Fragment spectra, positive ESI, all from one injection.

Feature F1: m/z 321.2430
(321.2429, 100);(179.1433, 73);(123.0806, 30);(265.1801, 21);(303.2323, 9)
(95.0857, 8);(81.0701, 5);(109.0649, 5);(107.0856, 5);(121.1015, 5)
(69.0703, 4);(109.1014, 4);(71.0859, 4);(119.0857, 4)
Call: A weak lead: FA 20:4;O, C20H32O3, [M+H]+. (p = 0.53). Eluted at 382 s.
Peaks: 69.0703 C5H9+; 71.0859 C5H11+; 81.0701 C6H9+; 95.0857 C7H11+; 107.0856 C8H11+; 109.0649 C7H9O+; 109.1014 C8H13+; 119.0857 C9H11+; 121.1015 C9H13+; 123.0806 C8H11O+; 179.1433 C12H19O+; 265.1801 C16H25O3+ loss of C4H8; 303.2323 C20H31O2+ loss of H2O; 321.2429 C20H33O3+ (precursor)

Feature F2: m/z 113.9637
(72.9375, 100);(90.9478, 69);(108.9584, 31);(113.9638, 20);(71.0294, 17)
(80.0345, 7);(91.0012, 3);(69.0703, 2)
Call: Reads as iron adduct ion (FeC2H4NO+). (p = 0.97). Eluted at 484 s.

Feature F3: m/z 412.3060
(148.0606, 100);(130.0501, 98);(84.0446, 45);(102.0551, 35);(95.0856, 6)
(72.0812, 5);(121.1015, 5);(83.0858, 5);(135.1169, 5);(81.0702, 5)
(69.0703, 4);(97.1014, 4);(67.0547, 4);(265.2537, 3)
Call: A weak lead: FA 18:1 amide of glutamic acid, C23H41NO5, [M+H]+. (p = 0.52). Eluted at 365 s.
Peaks: 72.0812 C4H10N+; 81.0702 C6H9+; 83.0858 C6H11+; 84.0446 C4H6NO+; 95.0856 C7H11+; 102.0551 C4H8NO2+; 121.1015 C9H13+; 130.0501 C5H8NO3+; 135.1169 C10H15+; 148.0606 C5H10NO4+

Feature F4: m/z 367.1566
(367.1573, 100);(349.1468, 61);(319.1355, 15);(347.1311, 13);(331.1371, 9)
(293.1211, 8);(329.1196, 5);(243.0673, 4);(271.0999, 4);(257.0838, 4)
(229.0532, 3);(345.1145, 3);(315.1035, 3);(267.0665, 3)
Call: Neutral losses: H2O to 349.1468. Formula candidates: C20H20FN4O2+, score 0.77. If right, neutral C20H19FN4O2, [M+H]+. If C20H20FN4O2+: fragment formulas: 349.1468 C20H18FN4O+, 319.1355 C19H16FN4+, 315.1035 C19H12FN4+, 271.0999 C14H12FN4O+, 257.0838 C13H10FN4O+, 243.0673 C12H8FN4O+, 229.0532 C11H6FN4O+. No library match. Eluted at 373 s.

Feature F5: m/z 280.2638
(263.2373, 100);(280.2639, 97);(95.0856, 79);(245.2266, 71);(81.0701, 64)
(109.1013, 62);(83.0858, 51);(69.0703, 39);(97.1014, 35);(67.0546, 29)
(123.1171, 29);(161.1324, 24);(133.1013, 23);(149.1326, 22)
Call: A weak lead: FA 18:2 amide, C18H33NO, [M+H]+. (p = 0.59). Eluted at 435 s.
Peaks: 67.0546 C5H7+; 69.0703 C5H9+; 81.0701 C6H9+; 83.0858 C6H11+; 95.0856 C7H11+; 97.1014 C7H13+; 109.1013 C8H13+; 123.1171 C9H15+; 133.1013 C10H13+; 149.1326 C11H17+; 245.2266 C18H29+ loss of H2O + NH3; 263.2373 C18H31O+ loss of NH3; 280.2639 C18H34NO+ (precursor)

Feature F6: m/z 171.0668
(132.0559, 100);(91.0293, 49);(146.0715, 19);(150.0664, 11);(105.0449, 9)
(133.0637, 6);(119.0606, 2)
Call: Ion formula probably C9H7N4+. Another ion of the same compound would help confirm this. (p = 0.76). Eluted at 631 s.
Peaks: 91.0293 C5H3N2+ loss of C4H4N2; 105.0449 C6H5N2+ loss of C3H2N2; 132.0559 C7H6N3+ loss of C2HN

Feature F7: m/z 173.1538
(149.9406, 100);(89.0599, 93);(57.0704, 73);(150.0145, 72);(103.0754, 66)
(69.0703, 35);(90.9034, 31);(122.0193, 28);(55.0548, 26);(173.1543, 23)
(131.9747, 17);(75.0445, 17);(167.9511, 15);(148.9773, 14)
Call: The ion is C10H21O2+. (p = 1.00). Eluted at 745 s.
Peaks: 55.0548 C4H7+; 57.0704 C4H9+; 69.0703 C5H9+; 75.0445 C3H7O2+ loss of C7H14; 103.0754 C5H11O2+ loss of C5H10; 173.1543 C10H21O2+ (precursor)

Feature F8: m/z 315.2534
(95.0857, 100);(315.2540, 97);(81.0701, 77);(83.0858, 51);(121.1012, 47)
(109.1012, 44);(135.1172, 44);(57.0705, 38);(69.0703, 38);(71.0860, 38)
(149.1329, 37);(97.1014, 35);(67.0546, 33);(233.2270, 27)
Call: [M+H]+ of C18H34O4; a weak lead is Octadecanedioic acid, O=C(O)CCCCCCCCCCCCCCCCC(=O)O or something close to it. (p = 0.60). Eluted at 395 s.
Peaks: 57.0705 C4H9+; 67.0546 C5H7+; 69.0703 C5H9+; 71.0860 C5H11+; 81.0701 C6H9+; 83.0858 C6H11+; 95.0857 C7H11+; 97.1014 C7H13+; 109.1012 C8H13+; 121.1012 C9H13+; 135.1172 C10H15+; 149.1329 C11H17+; 233.2270 C17H29+ loss of CH6O4; 315.2540 C18H35O4+ (precursor)
Structure candidates for C18H34O4 [M+H]+, most likely first: Octadecanedioic acid, O=C(O)CCCCCCCCCCCCCCCCC(=O)O: 0.60; other: 0.40

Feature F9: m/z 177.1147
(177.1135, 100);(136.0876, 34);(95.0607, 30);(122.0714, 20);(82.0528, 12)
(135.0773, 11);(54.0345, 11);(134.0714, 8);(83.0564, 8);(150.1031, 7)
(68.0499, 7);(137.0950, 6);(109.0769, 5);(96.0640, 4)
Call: Neutral losses: HCN to 150.1031. Low-mass fragments fit 150.1031 C8H12N3+, 136.0876 C7H10N3+, 134.0714 C7H8N3+, 122.0714 C6H8N3+, 95.0607 C5H7N2+, 68.0499 C4H6N+. No formula scored well. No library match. Eluted at 690 s.

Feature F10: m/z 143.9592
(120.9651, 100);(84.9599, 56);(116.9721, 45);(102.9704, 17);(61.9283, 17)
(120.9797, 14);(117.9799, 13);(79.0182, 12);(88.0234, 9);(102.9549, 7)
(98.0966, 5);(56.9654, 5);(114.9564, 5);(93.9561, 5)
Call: Likely inorganic or metal-containing ion. (p = 0.80). Eluted at 718 s.

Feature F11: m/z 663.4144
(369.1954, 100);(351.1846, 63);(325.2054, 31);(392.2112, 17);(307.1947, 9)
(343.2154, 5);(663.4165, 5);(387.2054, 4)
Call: Formula candidates: C36H60N2O7P+, score 0.10. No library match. Eluted at 374 s.

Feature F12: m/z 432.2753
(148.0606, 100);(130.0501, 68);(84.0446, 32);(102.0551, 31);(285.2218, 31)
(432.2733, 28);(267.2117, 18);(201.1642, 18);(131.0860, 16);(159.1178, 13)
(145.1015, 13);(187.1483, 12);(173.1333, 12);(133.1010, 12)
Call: Likely the lipid FA 20:5 amide of glutamic acid (C25H37NO5, [M+H]+). (p = 0.71). Eluted at 384 s.
Peaks: 84.0446 C4H6NO+; 102.0551 C4H8NO2+; 130.0501 C5H8NO3+; 131.0860 C10H11+; 133.1010 C10H13+; 145.1015 C11H13+; 148.0606 C5H10NO4+; 159.1178 C12H15+; 173.1333 C13H17+; 187.1483 C14H19+; 201.1642 C15H21+; 267.2117 C20H27+; 285.2218 C20H29O+; 432.2733 C25H38NO5+ (precursor)

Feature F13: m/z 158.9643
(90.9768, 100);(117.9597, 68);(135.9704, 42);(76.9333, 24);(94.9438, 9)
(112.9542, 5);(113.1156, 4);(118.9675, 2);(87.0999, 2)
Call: Likely inorganic or metal-containing ion. (p = 0.80). Eluted at 711 s.

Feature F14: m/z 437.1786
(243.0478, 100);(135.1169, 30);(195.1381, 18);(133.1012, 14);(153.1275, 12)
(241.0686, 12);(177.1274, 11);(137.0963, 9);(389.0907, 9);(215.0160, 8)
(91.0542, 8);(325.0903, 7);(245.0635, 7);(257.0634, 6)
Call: Low-mass fragments fit 153.1275 C10H17O+, 137.0963 C9H13O+, 135.1169 C10H15+, 133.1012 C10H13+, 91.0542 C7H7+. Formula candidates: C20H30NaO9+, score 0.10. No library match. Eluted at 394 s.

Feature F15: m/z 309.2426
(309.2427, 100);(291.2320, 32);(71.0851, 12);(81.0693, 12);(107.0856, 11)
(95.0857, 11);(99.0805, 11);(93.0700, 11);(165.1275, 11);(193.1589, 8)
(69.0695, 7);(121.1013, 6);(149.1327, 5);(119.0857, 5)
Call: C19H33O3+; most likely C19H32O3 as [M+H]+. No structure assigned. (p = 0.76). Eluted at 374 s.
Peaks: 69.0695 C5H9+; 71.0851 C5H11+; 81.0693 C6H9+; 93.0700 C7H9+; 95.0857 C7H11+; 99.0805 C6H11O+; 107.0856 C8H11+; 119.0857 C9H11+; 121.1013 C9H13+; 149.1327 C11H17+; 165.1275 C11H17O+; 193.1589 C13H21O+; 291.2320 C19H31O2+ loss of H2O; 309.2427 C19H33O3+ (precursor)
Structure candidates for C19H32O3 [M+H]+, most likely first: CCCCCc1cc(C)c(CCCCCCCCC(=O)O)o1: 0.30; 8-(3,4-dimethyl-5-pentylfuran-2-yl)octanoic acid, CCCCCc1oc(CCCCCCCC(=O)O)c(C)c1C: 0.03; other: 0.67

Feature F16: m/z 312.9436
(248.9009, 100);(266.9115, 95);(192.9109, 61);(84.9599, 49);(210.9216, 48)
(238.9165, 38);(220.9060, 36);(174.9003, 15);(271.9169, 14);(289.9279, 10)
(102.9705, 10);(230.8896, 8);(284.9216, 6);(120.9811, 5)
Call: Likely inorganic or metal-containing ion. (p = 0.80). Eluted at 720 s.

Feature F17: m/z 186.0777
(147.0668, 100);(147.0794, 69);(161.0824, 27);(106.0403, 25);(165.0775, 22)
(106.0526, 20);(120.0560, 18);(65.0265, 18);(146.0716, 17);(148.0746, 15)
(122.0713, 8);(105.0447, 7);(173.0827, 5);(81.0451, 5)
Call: The ion is C9H8N5+. A better scan would help confirm this. (p = 0.92). Eluted at 644 s.
Peaks: 65.0265 C4H3N+•; 81.0451 C4H5N2+; 105.0447 C6H5N2+ loss of C3H3N3; 106.0403 C5H4N3+ loss of C4H4N2; 106.0526 C6H6N2+•; 120.0560 C6H6N3+ loss of C3H2N2; 146.0716 C8H8N3+ loss of CN2; 147.0668 C7H7N4+ loss of C2HN
Structure candidates for C9H7N5 [M+H]+, most likely first: CC1=NC2=CC=CC3=NC=NC(=N1)N23: 0.21; other: 0.79

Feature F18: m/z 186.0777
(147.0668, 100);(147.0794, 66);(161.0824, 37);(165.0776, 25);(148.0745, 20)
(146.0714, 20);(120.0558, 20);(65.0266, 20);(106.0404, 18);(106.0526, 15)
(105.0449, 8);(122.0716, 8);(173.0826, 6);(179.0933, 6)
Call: Low-mass fragments fit 122.0716 C6H8N3+, 106.0404 C5H4N3+, 105.0449 C6H5N2+. No formula scored well. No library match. Eluted at 575 s.

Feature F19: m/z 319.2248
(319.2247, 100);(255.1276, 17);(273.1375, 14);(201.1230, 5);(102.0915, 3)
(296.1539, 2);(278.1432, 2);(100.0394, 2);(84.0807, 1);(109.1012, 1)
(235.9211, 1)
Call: The ion is C18H32NaO3+. Another ion of the same compound would help confirm this. Eluted at 394 s.

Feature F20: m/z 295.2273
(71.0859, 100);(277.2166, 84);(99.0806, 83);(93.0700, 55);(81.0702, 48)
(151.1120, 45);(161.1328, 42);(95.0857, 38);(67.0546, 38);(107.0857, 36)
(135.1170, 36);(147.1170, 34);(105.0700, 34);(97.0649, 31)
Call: C18H31O3+; most likely C18H30O3 as [M+H]+. No structure assigned. (p = 0.96). Eluted at 391 s.
Peaks: 67.0546 C5H7+; 71.0859 C5H11+; 81.0702 C6H9+; 93.0700 C7H9+; 95.0857 C7H11+; 97.0649 C6H9O+; 99.0806 C6H11O+; 105.0700 C8H9+; 107.0857 C8H11+; 135.1170 C10H15+; 147.1170 C11H15+; 151.1120 C10H15O+; 161.1328 C12H17+; 277.2166 C18H29O2+ loss of H2O

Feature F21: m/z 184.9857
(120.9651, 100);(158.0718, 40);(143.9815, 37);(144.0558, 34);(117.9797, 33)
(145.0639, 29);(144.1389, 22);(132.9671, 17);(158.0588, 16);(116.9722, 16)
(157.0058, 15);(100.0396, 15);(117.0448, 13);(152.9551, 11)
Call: Likely inorganic or metal-containing ion. (p = 0.80). Eluted at 592 s.

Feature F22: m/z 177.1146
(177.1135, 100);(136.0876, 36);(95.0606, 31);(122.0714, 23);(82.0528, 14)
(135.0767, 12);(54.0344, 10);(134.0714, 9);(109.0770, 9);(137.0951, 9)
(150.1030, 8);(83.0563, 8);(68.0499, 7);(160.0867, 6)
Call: Neutral losses: HCN to 150.1030. Low-mass fragments fit 160.0867 C9H10N3+, 150.1030 C8H12N3+, 136.0876 C7H10N3+, 134.0714 C7H8N3+, 122.0714 C6H8N3+, 95.0606 C5H7N2+, 68.0499 C4H6N+, 54.0344 C3H4N+. No formula scored well. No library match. Eluted at 665 s.

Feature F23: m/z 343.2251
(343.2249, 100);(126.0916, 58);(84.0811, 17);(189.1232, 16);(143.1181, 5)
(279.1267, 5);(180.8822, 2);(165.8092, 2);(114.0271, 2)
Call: Low-mass fragments fit 143.1181 C7H15N2O+, 126.0916 C7H12NO+, 84.0811 C5H10N+. Commonly read as 84.0811 (lysine or pipecolate immonium), though other structures fit. No formula scored well. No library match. Eluted at 384 s.

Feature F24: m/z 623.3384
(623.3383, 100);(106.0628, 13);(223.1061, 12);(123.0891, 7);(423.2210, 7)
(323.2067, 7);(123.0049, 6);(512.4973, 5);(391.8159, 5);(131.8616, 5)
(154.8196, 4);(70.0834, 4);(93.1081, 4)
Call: Tentatively deferrioxamine E, O=C1CCC(O)=NCCCCCN(O)C(=O)CCC(O)=NCCCCCN(O)C(=O)CCC(O)=NCCCCCN1O (C27H48N6O9, [M+Na]+). (p = 0.64). Eluted at 390 s.
Peaks: 106.0628 C5H9NNa+; 123.0049 C4H4NaO3+; 123.0891 C5H12N2Na+; 223.1061 C9H16N2NaO3+; 623.3383 C27H48N6NaO9+ (precursor)
Structure candidates for C27H48N6O9 [M+Na]+, most likely first: deferrioxamine E, O=C1CCC(O)=NCCCCCN(O)C(=O)CCC(O)=NCCCCCN(O)C(=O)CCC(O)=NCCCCCN1O: 0.64; other: 0.36

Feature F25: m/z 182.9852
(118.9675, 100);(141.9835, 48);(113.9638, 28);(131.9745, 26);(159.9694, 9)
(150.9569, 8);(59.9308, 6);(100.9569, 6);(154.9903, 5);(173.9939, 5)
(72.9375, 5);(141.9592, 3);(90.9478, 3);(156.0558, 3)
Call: Likely inorganic or metal-containing ion. (p = 0.80). Eluted at 677 s.

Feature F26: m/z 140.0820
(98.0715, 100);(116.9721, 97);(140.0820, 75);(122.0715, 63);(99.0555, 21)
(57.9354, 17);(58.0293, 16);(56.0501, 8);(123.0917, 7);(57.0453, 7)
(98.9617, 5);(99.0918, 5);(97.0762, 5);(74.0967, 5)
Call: C6H10N3O+; most likely C6H9N3O as [M+H]+. No structure assigned. (p = 0.84). Eluted at 704 s.
Peaks: 56.0501 C3H6N+ loss of C3H4N2O; 57.0453 C2H5N2+ loss of C4H5NO; 58.0293 C2H4NO+ loss of C4H6N2; 97.0762 C5H9N2+ loss of HNCO; 98.0715 C4H8N3+ loss of C2H2O; 99.0555 C4H7N2O+ loss of C2H3N; 122.0715 C6H8N3+ loss of H2O; 140.0820 C6H10N3O+ (precursor)

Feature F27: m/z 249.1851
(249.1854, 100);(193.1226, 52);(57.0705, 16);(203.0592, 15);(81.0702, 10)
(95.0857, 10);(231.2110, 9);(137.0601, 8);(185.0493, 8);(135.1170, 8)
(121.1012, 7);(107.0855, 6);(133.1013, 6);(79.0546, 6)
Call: Tentatively 3',5'-Bis(tert-butyl)-4'-hydroxyacetophenone, CC(=O)c1cc(C(C)(C)C)c(O)c(C(C)(C)C)c1 (C16H24O2, [M+H]+). (p = 0.61). Eluted at 378 s.
Peaks: 57.0705 C4H9+; 79.0546 C6H7+; 81.0702 C6H9+; 95.0857 C7H11+; 107.0855 C8H11+; 121.1012 C9H13+; 133.1013 C10H13+; 135.1170 C10H15+; 137.0601 C8H9O2+; 193.1226 C12H17O2+ loss of C4H8; 249.1854 C16H25O2+ (precursor)
Structure candidates for C16H24O2 [M+H]+, most likely first: 3',5'-Bis(tert-butyl)-4'-hydroxyacetophenone, CC(=O)c1cc(C(C)(C)C)c(O)c(C(C)(C)C)c1: 0.61; other: 0.39

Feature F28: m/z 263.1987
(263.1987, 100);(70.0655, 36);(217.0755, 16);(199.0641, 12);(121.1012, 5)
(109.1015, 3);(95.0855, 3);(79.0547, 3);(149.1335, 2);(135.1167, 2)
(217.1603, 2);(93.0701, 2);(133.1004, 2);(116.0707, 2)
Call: Low-mass fragments fit 135.1167 C10H15+, 121.1012 C9H13+, 109.1015 C8H13+, 95.0855 C7H11+, 70.0655 C4H8N+. Commonly read as 70.0655 (proline immonium), though other structures fit. No formula scored well. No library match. Eluted at 380 s.

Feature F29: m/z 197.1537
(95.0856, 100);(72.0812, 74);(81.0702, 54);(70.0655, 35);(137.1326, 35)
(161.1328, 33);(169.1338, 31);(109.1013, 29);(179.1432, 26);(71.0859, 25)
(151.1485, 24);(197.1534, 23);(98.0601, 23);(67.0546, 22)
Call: Neutral losses: H2O to 179.1432, 2 H2O to 161.1328, CH2O2 to 151.1485, C2H4O2 to 137.1326. Low-mass fragments fit 169.1338 C9H17N2O+, 151.1485 C11H19+, 137.1326 C10H17+, 109.1013 C8H13+, 95.0856 C7H11+, 81.0702 C6H9+, 71.0859 C5H11+, 67.0546 C5H7+. No formula scored well. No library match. Eluted at 364 s.

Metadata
Study organism: Bacteria
Acquired on: Q Exactive
Run details: strain: JB182
Study: Cheese culture extracts 20190516
